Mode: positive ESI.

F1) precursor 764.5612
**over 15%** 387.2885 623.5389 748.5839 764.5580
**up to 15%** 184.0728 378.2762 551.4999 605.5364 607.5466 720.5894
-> Neutral losses: C2H8NO4P to 623.5389. Fragments: 607.5466 C42H71O2+, 387.2885 C25H39O3+, 378.2762 C19H41NO4P+, 184.0728 C5H15NO4P+. Composition C44H79NO7P+; not identified further. Likely class: Glycerophospholipids. (p = 0.98). Observed at 7.0 min.

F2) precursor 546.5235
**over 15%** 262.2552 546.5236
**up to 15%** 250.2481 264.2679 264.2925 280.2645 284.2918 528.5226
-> Composition C36H68NO2+; not identified further. This ion alone may not settle the call. Observed at 7.0 min.

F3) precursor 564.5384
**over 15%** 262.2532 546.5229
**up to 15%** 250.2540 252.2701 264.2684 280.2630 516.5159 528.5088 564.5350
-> Assigned ions: 546.5229 C36H68NO2+, 262.2532 C18H32N+. Tentatively the lipid Cer 36:2;O2 (C36H69NO3, [M+H]+). (p = 0.58). Observed at 7.0 min.

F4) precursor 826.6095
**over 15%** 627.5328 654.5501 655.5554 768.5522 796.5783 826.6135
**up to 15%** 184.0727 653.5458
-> Best ion formula, uncertain: C47H87NO8P+. Observed at 7.0 min.

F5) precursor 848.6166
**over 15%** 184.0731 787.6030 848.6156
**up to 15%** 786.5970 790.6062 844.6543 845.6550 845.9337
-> Best ion formula, uncertain: C49H87NO8P+. Likely class: Glycerophospholipids. (p = 0.85). Observed at 7.0 min.

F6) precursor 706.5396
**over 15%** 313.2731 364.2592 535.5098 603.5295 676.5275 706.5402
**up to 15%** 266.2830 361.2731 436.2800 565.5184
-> Neutral losses: CH2O to 676.5275. Peaks explained: 676.5275 C37H75NO7P+, 565.5184 C36H69O4+, 535.5098 C35H67O3+, 364.2592 C18H39NO4P+, 313.2731 C19H37O3+, 266.2830 C18H36N+. Best ion formula, uncertain: C38H77NO8P+. Likely class: Glycerophospholipids. (p = 0.70). Observed at 7.0 min.

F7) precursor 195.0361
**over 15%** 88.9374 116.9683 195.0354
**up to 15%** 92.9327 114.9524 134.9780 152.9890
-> Reads as inorganic or metal-containing ion. (p = 0.80). Observed at 7.1 min.

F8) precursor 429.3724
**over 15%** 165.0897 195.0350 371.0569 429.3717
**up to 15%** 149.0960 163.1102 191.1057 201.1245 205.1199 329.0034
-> Composition C29H49O2+; not identified further. This scan alone may not settle the call. Observed at 7.1 min.

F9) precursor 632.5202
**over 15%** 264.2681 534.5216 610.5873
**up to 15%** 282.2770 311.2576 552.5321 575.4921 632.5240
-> Best ion formula, uncertain: C39H70NO5+. This scan alone may not settle the call. Much of the strong signal is not assigned to this ion. Observed at 7.1 min.

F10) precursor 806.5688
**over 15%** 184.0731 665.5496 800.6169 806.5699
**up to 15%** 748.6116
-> Neutral losses: C2H8NO4P to 665.5496. Best ion formula, uncertain: C46H81NO8P+. Likely class: Glycerophospholipids. (p = 0.89). Observed at 7.1 min.

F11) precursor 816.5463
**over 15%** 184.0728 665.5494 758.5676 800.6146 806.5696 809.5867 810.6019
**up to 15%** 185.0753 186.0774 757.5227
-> Best ion formula, uncertain: C45H80NNaO8P+. This scan alone may not settle the call. Observed at 7.1 min.

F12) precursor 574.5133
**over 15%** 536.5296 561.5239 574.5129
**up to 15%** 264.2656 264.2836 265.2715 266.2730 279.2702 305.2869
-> Best ion formula, uncertain: C35H69NNaO3+. This scan alone may not settle the call. Observed at 7.2 min.

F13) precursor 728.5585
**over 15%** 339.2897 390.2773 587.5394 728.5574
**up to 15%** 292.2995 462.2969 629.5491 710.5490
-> Neutral losses: C2H8NO4P to 587.5394. Main product ions: 629.5491 C41H73O4+, 587.5394 C39H71O3+, 462.2969 C23H45NO6P+, 339.2897 C21H39O3+. Tentatively the lipid PE O-36:3 (C41H78NO7P, [M+H]+). (p = 0.55). Observed at 7.2 min.

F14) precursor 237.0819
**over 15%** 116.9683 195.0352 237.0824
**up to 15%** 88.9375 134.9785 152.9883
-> Probably not a sample metabolite as such: calcium adduct ion, CaC8H21O3S+. (p = 0.93). Observed at 7.2 min.

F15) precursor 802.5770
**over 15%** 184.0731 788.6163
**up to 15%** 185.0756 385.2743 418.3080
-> Composition C47H81NO7P+; not identified further. Likely class: Glycerophospholipids. This scan alone may not settle the call. (p = 0.91). Observed at 7.3 min.

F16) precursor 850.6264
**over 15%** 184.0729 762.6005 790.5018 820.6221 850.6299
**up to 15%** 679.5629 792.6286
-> Best ion formula, uncertain: C49H89NO8P+. Observed at 7.3 min.

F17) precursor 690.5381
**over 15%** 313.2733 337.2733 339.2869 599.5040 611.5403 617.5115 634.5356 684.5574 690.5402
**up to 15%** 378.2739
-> Reads as inorganic or metal-containing ion. (p = 0.80). Observed at 7.3 min.

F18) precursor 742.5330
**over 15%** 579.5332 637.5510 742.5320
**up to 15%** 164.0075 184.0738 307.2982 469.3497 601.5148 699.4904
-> Neutral losses: C2H8NO4P to 601.5148. Best ion formula, uncertain: C39H78NNaO8P+. This scan alone may not settle the call. (p = 0.75). Observed at 7.3 min.

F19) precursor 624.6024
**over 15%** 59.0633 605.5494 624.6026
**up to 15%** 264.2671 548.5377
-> Reads as inorganic or metal-containing ion. This scan alone may not settle the call. (p = 0.78). Observed at 7.4 min.

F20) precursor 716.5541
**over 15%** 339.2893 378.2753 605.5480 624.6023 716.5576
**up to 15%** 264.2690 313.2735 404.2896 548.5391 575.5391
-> Assigned ions: 605.5480 C39H73O4+, 575.5391 C38H71O3+, 378.2753 C19H41NO4P+, 339.2893 C21H39O3+. Best ion formula, uncertain: C40H79NO7P+. (p = 0.75). Observed at 7.4 min.

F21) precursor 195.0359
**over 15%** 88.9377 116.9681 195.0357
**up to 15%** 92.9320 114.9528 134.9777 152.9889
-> Reads as inorganic or metal-containing ion. (p = 0.80). Observed at 7.4 min.

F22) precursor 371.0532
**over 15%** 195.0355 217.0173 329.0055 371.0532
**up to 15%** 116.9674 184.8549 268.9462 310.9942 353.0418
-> Neutral losses: C3H6 to 329.0055. Ranked ion formulas (unconfirmed): C12H16N2NaO8S+ (score 0.12, explains 71%). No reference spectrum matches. Observed at 7.4 min.

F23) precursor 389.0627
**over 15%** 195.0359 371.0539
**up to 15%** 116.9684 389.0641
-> Possibly a dimer of the ion at 195.0359. Formula: undetermined. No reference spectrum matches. Observed at 7.5 min.

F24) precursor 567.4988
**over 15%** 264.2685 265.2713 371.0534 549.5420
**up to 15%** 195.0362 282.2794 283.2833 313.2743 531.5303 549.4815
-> Composition C35H67O5+; not identified further. Much of the strong signal is not assigned to this ion. Observed at 7.5 min.

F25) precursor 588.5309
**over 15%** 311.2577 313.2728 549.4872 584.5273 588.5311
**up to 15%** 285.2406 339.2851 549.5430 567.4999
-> Ranked ion formulas (unconfirmed): C38H70NO3+ (score 0.20, explains 65%). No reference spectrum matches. Observed at 7.5 min.

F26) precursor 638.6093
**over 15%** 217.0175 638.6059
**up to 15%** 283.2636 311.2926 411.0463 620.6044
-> Best ion formula, uncertain: C40H80NO4+. This scan alone may not settle the call. Observed at 7.5 min.

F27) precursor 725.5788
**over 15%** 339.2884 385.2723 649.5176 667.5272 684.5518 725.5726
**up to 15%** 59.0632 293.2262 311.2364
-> Best ion formula, uncertain: C45H77N2O5+. This ion alone may not settle the call. (p = 0.64). Observed at 7.5 min.

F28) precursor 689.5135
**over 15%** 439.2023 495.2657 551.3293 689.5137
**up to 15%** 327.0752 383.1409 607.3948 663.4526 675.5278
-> Best ion formula, uncertain: C43H70NaO5+. This ion alone may not settle the call. Much of the strong signal is not assigned to this ion. Observed at 7.6 min.

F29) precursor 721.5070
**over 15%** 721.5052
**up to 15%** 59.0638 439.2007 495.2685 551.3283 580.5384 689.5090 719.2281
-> Best ion formula, uncertain: C44H70N2O4P+. This ion alone may not settle the call. Observed at 7.6 min.

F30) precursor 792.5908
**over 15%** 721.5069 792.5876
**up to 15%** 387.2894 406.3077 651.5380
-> Tentatively the lipid PC O-38:6 (C46H82NO7P, [M+H]+). This scan alone may not settle the call. (p = 0.66). Observed at 7.6 min.

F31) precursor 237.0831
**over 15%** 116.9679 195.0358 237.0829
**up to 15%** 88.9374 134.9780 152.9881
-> Probably not a sample metabolite as such: calcium adduct ion, CaC8H21O3S+. (p = 0.93). Observed at 7.6 min.

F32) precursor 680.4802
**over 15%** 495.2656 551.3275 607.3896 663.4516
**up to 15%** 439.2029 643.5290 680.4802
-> Neutral losses: NH3 to 663.4516. Peaks explained: 663.4516 C42H64O4P+, 607.3896 C38H56O4P+, 551.3275 C34H48O4P+. Likely Tris(2,4-di-tert-butylphenyl)phosphate, CC(C)(C)c1ccc(OP(=O)(Oc2ccc(C(C)(C)C)cc2C(C)(C)C)Oc2ccc(C(C)(C)C)cc2C(C)(C)C)c(C(C)(C)C)c1 (C42H63O4P, [M+NH4]+). (p = 0.73). Observed at 7.6 min.
Candidates for C42H63O4P [M+NH4]+, with the chance of each: 0.73 Tris(2,4-di-tert-butylphenyl)phosphate, CC(C)(C)c1ccc(OP(=O)(Oc2ccc(C(C)(C)C)cc2C(C)(C)C)Oc2ccc(C(C)(C)C)cc2C(C)(C)C)c(C(C)(C)C)c1; 0.04 tris(3,5-ditert-butylphenyl) phosphate, CC(C)(C)c1cc(OP(=O)(Oc2cc(C(C)(C)C)cc(C(C)(C)C)c2)Oc2cc(C(C)(C)C)cc(C(C)(C)C)c2)cc(C(C)(C)C)c1; 0.23 other

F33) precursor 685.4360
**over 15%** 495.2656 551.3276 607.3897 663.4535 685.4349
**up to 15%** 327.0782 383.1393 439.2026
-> Neutral losses: C6H6 to 607.3897. [M+Na]+ of C42H63O4P; best candidate, uncertain: Tris(2,4-di-tert-butylphenyl)phosphate, CC(C)(C)c1ccc(OP(=O)(Oc2ccc(C(C)(C)C)cc2C(C)(C)C)Oc2ccc(C(C)(C)C)cc2C(C)(C)C)c(C(C)(C)C)c1. Likely class: Organic phosphoric acids and derivatives. (p = 0.63). Observed at 7.6 min.
Candidates for C42H63O4P [M+Na]+, with the chance of each: 0.63 Tris(2,4-di-tert-butylphenyl)phosphate, CC(C)(C)c1ccc(OP(=O)(Oc2ccc(C(C)(C)C)cc2C(C)(C)C)Oc2ccc(C(C)(C)C)cc2C(C)(C)C)c(C(C)(C)C)c1; 0.05 tris(3,5-ditert-butylphenyl) phosphate, CC(C)(C)c1cc(OP(=O)(Oc2cc(C(C)(C)C)cc(C(C)(C)C)c2)Oc2cc(C(C)(C)C)cc(C(C)(C)C)c2)cc(C(C)(C)C)c1; 0.32 other

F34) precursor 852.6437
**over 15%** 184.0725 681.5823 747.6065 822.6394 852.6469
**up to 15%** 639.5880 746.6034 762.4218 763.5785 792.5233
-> Best ion formula, uncertain: C49H91NO8P+. Observed at 7.6 min.

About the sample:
Source: Rattus norvegicus
Preparation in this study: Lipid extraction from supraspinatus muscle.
This injection: health: rotator cuff tear; material: supraspinatus muscle; time: 60 days after surgery; setting: right shoulder
Title: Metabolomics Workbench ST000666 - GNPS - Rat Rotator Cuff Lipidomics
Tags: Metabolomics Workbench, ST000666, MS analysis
